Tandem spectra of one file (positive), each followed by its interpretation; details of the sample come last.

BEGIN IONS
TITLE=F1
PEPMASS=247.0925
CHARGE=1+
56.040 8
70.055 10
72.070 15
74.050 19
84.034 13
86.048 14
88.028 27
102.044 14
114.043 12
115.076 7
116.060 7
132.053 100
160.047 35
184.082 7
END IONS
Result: Tentative composition C9H15N2O6+.
Peak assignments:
115.076: C6H11O2+ (C3H4N2O4 lost)

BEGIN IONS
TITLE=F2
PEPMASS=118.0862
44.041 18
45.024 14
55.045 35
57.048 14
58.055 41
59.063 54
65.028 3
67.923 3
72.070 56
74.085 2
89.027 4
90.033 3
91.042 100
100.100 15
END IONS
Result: The ion is C5H12NO2+. Much of the strong signal is not assigned to this ion.

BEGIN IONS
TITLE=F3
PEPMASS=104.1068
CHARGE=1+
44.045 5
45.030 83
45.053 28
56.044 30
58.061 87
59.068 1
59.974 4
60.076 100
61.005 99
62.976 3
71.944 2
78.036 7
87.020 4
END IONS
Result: Tentative composition C5H14NO+. This spectrum alone may not be enough to confirm it. Much of the strong signal is not assigned to this ion.

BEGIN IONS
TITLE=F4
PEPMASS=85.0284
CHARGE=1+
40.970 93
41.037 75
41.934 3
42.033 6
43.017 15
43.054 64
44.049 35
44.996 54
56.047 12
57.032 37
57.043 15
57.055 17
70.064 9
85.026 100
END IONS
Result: Neutral losses: C2H2O to 43.017, CO2 to 41.037. Fragments with one fitting formula: 43.017 C2H3O+. Formula: undetermined. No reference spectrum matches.

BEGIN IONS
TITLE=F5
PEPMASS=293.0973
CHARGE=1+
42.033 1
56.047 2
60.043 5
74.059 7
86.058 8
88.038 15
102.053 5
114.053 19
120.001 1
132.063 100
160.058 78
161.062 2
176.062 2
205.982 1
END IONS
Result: Tentative composition C10H17N2O8+. This spectrum alone may not be enough to confirm it.

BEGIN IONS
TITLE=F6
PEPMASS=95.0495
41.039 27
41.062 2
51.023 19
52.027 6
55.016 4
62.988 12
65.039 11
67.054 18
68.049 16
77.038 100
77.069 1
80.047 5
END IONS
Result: Neutral losses: CO to 67.054, CH2O to 65.039. Fragments with one fitting formula: 67.054 C5H7+, 51.023 C4H3+, 41.039 C3H5+. Formula: undetermined. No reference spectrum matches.

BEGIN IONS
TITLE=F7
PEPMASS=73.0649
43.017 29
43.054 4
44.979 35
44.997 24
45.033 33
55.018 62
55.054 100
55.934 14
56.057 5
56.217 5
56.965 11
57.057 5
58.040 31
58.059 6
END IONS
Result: Ion C4H9O+, likely [M+H]+ of C4H8O; structure open.

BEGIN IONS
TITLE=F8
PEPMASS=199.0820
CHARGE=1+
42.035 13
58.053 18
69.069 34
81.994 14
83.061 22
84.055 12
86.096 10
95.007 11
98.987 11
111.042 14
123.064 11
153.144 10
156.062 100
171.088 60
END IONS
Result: Fragments with one fitting formula: 84.055 C3H6N3+, 83.061 C4H7N2+. Formula: undetermined. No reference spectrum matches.

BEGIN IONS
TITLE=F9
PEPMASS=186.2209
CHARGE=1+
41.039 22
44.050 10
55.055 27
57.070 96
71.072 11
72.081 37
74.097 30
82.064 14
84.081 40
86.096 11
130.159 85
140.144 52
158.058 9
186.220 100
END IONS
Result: Tentative composition C12H28N+. This spectrum alone may not be enough to confirm it.
Peak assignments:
186.220: C12H28N+ (precursor)
130.159: C8H20N+ (C4H8 lost)
86.096: C5H12N+ (C7H16 lost)
74.097: C4H12N+ (C8H16 lost)
72.081: C4H10N+ (C8H18 lost)
57.070: C4H9+ (C8H19N lost)
55.055: C4H7+ (C8H21N lost)
44.050: C2H6N+ (C10H22 lost)
41.039: C3H5+ (C9H23N lost)

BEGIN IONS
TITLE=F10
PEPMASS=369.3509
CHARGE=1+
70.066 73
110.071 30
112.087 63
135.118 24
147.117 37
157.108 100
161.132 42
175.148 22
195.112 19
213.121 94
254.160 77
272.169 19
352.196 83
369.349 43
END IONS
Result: Fragments with one fitting formula: 161.132 C12H17+, 157.108 C6H13N4O+, 147.117 C11H15+, 110.071 C5H8N3+. Often a marker: 110.071 (histidine immonium); isomers are possible. Formula: undetermined. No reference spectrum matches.

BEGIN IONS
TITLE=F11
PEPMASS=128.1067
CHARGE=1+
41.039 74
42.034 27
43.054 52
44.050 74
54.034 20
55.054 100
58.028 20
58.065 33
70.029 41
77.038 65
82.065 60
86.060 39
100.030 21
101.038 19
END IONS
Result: Tentative composition C7H14NO+.
Peak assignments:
86.060: C4H8NO+ (C3H6 lost)
82.065: C5H8N+ (C2H6O lost)
70.029: C3H4NO+ (C4H10 lost)
58.065: C3H8N+ (C4H6O lost)
58.028: C2H4NO+ (C5H10 lost)
55.054: C4H7+ (C3H7NO lost)
54.034: C3H4N+ (C4H10O lost)
44.050: C2H6N+ (C5H8O lost)
43.054: C3H7+ (C4H7NO lost)
42.034: C2H4N+ (C5H10O lost)
41.039: C3H5+ (C4H9NO lost)

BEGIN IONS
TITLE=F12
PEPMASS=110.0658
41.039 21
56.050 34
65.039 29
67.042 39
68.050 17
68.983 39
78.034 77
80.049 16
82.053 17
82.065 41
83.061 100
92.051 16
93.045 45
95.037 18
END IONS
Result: Formula: undetermined. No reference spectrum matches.

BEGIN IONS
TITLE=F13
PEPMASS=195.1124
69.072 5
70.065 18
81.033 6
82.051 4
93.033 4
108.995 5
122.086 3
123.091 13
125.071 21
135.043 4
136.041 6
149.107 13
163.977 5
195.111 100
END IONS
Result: Tentative composition C10H15N2O2+.
Peak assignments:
195.111: C10H15N2O2+ (precursor)
149.107: C9H13N2+ (CH2O2 lost)
135.043: C8H7O2+ (C2H8N2 lost)
125.071: C6H9N2O+ (C4H6O lost)
123.091: C7H11N2+ (C3H4O2 lost)
93.033: C6H5O+ (C4H10N2O lost)
81.033: C5H5O+ (C5H10N2O lost)
70.065: C4H8N+ (C6H7NO2 lost)

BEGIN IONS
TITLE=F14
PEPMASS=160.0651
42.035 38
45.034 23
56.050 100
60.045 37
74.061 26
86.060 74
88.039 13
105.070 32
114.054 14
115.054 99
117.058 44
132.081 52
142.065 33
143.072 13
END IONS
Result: Neutral losses: HNCO to 117.058. Fragments with one fitting formula: 115.054 C9H7+, 86.060 C4H8NO+. Formula: undetermined. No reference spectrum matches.

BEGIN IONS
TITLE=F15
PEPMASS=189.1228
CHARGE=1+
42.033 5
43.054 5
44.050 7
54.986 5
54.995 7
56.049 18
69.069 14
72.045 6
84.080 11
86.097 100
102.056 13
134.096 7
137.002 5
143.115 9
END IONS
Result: Ion C8H17N2O3+, likely [M+H]+ of C8H16N2O3; structure open. Class: Carboxylic acids and derivatives.
Peak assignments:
86.097: C5H12N+ (C3H5NO3 lost)
84.080: C5H10N+ (C3H7NO3 lost)
72.045: C3H6NO+ (C5H11NO2 lost)
69.069: C5H9+ (C3H8N2O3 lost)
56.049: C3H6N+ (C5H11NO3 lost)
44.050: C2H6N+ (C6H11NO3 lost)
43.054: C3H7+ (C5H10N2O3 lost)
42.033: C2H4N+ (C6H13NO3 lost)

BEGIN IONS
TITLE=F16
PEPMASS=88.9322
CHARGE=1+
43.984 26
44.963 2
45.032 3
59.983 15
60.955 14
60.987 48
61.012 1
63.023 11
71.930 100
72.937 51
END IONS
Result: Likely inorganic or metal-containing ion.

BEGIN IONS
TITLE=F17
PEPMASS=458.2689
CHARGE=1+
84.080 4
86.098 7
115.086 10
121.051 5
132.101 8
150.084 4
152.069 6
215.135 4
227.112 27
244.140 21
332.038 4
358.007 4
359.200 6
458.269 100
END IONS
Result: Fragments with one fitting formula: 115.086 C5H11N2O+, 84.080 C5H10N+. Often a marker: 84.080 (lysine or pipecolate immonium); isomers are possible. Formula: undetermined. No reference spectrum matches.

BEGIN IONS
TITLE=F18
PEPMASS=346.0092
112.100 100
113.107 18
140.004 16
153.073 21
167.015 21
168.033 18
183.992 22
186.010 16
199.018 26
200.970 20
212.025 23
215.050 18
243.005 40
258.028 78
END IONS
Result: Fragments with one fitting formula: 113.107 C6H13N2+. Formula: undetermined. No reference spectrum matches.

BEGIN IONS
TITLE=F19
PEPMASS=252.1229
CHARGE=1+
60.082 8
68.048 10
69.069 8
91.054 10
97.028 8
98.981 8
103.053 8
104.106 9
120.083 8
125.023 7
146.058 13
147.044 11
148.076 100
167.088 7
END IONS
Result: Ion C13H18NO4+, likely [M+H]+ of C13H17NO4; structure open.
Peak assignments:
148.076: C9H10NO+ (C4H8O3 lost)
147.044: C9H7O2+ (C4H11NO2 lost)
125.023: C6H5O3+ (C7H13NO lost)
103.053: C8H7+ (C5H11NO4 lost)
97.028: C5H5O2+ (C8H13NO2 lost)
91.054: C7H7+ (C6H11NO4 lost)
69.069: C5H9+ (C8H9NO4 lost)

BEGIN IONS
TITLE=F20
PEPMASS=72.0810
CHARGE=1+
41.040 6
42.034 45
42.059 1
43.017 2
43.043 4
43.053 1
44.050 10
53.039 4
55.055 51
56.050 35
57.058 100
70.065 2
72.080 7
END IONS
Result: Ion C4H10N+, likely [M+H]+ of C4H9N; structure open.
Peak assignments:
72.080: C4H10N+ (precursor)
56.050: C3H6N+ (CH4 lost)
55.055: C4H7+ (NH3 lost)
44.050: C2H6N+ (C2H4 lost)
42.034: C2H4N+ (C2H6 lost)

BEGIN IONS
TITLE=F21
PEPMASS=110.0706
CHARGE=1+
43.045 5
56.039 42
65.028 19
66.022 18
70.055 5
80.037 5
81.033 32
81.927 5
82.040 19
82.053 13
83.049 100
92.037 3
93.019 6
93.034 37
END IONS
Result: Neutral losses: 3 H2O to 56.039. Fragments with one fitting formula: 83.049 C5H7O+, 81.033 C5H5O+. Formula: undetermined. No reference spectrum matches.

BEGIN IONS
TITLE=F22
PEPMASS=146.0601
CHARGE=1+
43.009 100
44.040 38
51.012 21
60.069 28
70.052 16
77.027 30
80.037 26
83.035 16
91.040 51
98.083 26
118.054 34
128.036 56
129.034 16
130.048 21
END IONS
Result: Tentative composition C9H8NO+.

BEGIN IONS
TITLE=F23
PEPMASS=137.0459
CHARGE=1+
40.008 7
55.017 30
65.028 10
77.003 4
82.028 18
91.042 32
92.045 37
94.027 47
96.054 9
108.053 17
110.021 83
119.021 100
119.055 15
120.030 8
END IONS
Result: Fragments with one fitting formula: 82.028 C4H4NO+. Formula: undetermined. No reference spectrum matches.

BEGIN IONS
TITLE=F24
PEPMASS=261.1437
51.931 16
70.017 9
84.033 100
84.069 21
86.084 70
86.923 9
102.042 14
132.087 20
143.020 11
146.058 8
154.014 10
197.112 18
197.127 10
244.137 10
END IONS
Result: Neutral losses: CH2O2 + H2O to 197.127. Formula: undetermined. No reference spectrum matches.

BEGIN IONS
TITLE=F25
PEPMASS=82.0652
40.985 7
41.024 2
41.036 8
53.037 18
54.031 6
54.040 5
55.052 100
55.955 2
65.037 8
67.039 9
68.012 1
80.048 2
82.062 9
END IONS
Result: Tentative composition C5H8N+. This spectrum alone may not be enough to confirm it. Much of the strong signal is not assigned to this ion.

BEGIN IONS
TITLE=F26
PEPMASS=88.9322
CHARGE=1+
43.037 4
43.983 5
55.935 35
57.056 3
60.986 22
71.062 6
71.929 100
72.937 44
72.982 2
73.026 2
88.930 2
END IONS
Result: Likely inorganic or metal-containing ion.

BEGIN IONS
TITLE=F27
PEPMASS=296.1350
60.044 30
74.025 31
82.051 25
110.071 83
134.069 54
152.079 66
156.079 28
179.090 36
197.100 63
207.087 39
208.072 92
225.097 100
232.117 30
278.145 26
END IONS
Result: Tentative composition C12H18N5O4+.
Peak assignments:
208.072: C9H10N3O3+ (C3H8N2O lost)
207.087: C9H11N4O2+ (C3H7NO2 lost)
110.071: C5H8N3+ (C7H10N2O4 lost)
60.044: C2H6NO+

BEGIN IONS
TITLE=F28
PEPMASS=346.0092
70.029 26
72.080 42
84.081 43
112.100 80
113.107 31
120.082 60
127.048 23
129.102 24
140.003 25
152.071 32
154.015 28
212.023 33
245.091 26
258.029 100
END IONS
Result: Fragments with one fitting formula: 129.102 C6H13N2O+, 113.107 C6H13N2+, 84.081 C5H10N+, 72.080 C4H10N+, 70.029 C3H4NO+. Often a marker: 84.081 (lysine or pipecolate immonium); isomers are possible. Formula: undetermined. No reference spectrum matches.

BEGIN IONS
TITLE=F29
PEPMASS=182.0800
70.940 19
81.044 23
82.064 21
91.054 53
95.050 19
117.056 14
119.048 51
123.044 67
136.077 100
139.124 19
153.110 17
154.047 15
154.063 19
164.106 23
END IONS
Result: Fragments with one fitting formula: 123.044 C7H7O2+, 91.054 C7H7+. Often a marker: 91.054 (benzyl or tropylium); isomers are possible. Formula: undetermined. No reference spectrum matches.

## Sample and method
Organism: Homo sapiens
Instrument: 6545 Q-TOF LC/MS
Dataset: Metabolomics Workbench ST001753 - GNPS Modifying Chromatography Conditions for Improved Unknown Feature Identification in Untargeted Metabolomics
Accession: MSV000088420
